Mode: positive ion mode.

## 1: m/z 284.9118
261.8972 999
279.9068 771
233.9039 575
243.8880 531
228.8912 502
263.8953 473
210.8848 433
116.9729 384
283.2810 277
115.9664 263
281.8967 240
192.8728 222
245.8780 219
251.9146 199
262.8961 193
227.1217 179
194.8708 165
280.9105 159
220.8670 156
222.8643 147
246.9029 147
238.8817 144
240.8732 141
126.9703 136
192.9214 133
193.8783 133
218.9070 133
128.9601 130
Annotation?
Likely inorganic or metal-containing ion. (p = 0.65). Eluted at 8.7 min.

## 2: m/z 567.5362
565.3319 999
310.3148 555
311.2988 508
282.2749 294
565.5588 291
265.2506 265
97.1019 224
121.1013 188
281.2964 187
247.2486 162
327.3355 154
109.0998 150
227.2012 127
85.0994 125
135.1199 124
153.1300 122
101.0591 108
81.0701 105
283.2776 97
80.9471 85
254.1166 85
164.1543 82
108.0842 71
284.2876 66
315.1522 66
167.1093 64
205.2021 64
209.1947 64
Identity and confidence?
Composition C36H71O4+; not identified further. This scan alone may not settle the call. Some main peaks are unassigned, so the spectrum may be mixed. Eluted at 8.7 min.

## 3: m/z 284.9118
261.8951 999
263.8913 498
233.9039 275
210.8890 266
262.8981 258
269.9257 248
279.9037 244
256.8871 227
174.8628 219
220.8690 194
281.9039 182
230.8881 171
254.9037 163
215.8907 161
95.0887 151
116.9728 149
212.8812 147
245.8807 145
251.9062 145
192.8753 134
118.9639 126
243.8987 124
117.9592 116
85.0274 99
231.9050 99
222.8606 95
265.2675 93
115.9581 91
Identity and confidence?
Likely inorganic or metal-containing ion. (p = 0.65). Eluted at 8.8 min.

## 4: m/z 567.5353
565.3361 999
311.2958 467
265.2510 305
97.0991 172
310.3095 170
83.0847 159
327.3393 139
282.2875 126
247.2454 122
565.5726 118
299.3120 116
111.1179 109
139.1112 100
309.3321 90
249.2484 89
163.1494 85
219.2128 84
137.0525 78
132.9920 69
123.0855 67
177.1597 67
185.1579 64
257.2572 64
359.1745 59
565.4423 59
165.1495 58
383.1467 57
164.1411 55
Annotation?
Composition C36H71O4+; not identified further. This scan alone may not settle the call. Some main peaks are unassigned, so the spectrum may be mixed. Eluted at 8.8 min.

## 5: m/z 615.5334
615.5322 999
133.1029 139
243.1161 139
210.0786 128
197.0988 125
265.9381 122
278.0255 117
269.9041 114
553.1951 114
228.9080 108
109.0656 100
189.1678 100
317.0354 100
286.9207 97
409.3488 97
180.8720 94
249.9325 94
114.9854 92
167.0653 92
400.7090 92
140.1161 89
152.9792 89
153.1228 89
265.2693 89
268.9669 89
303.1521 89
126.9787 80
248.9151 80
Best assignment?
Tentative composition C38H72NaO4+. Another ion of the same compound would help confirm this. Eluted at 8.8 min.

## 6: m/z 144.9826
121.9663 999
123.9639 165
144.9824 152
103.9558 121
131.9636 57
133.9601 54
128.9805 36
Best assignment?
Likely inorganic or metal-containing ion. (p = 0.80). Eluted at 8.8 min.

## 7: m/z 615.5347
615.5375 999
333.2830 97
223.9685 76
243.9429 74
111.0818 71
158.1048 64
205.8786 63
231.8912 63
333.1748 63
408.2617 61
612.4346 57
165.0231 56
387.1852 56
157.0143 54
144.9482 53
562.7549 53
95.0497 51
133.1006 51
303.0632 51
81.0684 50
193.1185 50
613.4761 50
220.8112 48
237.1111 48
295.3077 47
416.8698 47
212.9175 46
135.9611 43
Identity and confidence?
Tentative composition C38H72NaO4+. Another ion of the same compound would help confirm this. Eluted at 8.8 min.

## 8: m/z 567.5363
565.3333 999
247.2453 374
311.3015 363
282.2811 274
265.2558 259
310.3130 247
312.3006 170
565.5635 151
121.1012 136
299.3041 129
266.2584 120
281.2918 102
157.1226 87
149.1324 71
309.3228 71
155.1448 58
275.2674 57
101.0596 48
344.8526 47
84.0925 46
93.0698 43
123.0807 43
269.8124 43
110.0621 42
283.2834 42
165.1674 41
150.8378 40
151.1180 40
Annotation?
Composition C36H71O4+; not identified further. This scan alone may not settle the call. Some main peaks are unassigned, so the spectrum may be mixed. Eluted at 8.8 min.

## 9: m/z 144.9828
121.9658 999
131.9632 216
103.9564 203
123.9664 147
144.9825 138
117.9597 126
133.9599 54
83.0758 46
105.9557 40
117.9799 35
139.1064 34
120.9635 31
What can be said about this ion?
Likely inorganic or metal-containing ion. (p = 0.80). Eluted at 8.8 min.

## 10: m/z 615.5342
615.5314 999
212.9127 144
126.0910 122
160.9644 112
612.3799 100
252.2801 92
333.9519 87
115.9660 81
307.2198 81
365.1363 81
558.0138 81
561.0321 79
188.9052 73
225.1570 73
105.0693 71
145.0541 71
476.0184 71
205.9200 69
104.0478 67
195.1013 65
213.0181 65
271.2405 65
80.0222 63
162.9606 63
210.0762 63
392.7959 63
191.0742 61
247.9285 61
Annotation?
Composition C38H72NaO4+; not identified further. Another ion of the same compound would help confirm this. Eluted at 8.8 min.

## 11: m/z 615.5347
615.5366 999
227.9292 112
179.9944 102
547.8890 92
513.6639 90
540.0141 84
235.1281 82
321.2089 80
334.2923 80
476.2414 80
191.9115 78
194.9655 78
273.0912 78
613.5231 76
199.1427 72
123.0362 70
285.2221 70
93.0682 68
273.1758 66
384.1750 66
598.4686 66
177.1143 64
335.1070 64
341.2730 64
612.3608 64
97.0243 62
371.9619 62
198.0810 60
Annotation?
Composition C38H72NaO4+; not identified further. Another ion of the same compound would help confirm this. Eluted at 8.9 min.

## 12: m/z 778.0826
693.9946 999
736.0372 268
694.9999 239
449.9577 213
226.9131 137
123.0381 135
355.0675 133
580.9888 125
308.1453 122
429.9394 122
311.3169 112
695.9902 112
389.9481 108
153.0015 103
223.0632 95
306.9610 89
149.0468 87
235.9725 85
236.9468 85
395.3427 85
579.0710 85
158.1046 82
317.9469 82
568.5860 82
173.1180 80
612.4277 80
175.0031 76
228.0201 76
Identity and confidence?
Mass differences fit C3H6 to 736.0372. Low-mass fragments fit 173.1180 C9H17O3+. Eluted at 8.9 min.

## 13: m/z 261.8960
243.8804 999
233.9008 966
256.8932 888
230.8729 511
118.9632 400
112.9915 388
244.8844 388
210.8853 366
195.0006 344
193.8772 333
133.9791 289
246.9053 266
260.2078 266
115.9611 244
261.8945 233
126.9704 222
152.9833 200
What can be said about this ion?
Likely inorganic or metal-containing ion. (p = 0.65). Eluted at 8.9 min.

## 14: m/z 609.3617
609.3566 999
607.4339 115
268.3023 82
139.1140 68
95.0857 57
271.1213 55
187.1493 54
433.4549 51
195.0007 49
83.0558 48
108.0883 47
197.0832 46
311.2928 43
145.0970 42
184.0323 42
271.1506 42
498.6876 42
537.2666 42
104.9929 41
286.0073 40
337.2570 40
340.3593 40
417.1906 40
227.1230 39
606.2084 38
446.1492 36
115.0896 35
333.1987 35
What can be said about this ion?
Low-mass fragments fit 95.0857 C7H11+. Eluted at 8.9 min.

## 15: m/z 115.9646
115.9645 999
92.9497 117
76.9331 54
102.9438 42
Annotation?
Likely inorganic or metal-containing ion. This scan alone may not settle the call. (p = 0.78). Eluted at 8.9 min.

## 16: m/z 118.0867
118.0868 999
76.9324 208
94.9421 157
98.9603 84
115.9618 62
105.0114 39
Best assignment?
Composition C5H12NO2+; not identified further. Eluted at 8.9 min.

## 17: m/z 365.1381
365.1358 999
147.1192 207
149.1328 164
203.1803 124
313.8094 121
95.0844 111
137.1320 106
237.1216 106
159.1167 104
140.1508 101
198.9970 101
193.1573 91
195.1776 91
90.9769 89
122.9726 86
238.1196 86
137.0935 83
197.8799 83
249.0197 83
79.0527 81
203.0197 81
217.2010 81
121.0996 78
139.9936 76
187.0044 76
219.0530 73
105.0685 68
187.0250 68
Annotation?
Tentative composition C20H22NaO5+. This scan alone may not settle the call. Eluted at 8.9 min.

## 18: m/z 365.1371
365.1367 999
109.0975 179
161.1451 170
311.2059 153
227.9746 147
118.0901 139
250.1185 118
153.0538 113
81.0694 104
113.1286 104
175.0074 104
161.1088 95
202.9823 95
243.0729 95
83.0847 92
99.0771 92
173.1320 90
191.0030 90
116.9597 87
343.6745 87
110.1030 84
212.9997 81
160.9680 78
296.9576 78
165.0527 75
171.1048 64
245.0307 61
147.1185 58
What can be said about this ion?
Tentative composition C20H22NaO5+. Eluted at 8.9 min.

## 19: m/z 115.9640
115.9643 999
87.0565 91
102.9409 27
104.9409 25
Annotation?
Likely inorganic or metal-containing ion. This scan alone may not settle the call. (p = 0.78). Eluted at 8.9 min.

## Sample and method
Species: Homo sapiens
Instrument: maXis
Material: stool
Extract: 90% ethanol
Clinical group: rotavirus vaccine responder
Cesarean delivery: Yes
Treatment: antibiotic use: <1 month
Dataset: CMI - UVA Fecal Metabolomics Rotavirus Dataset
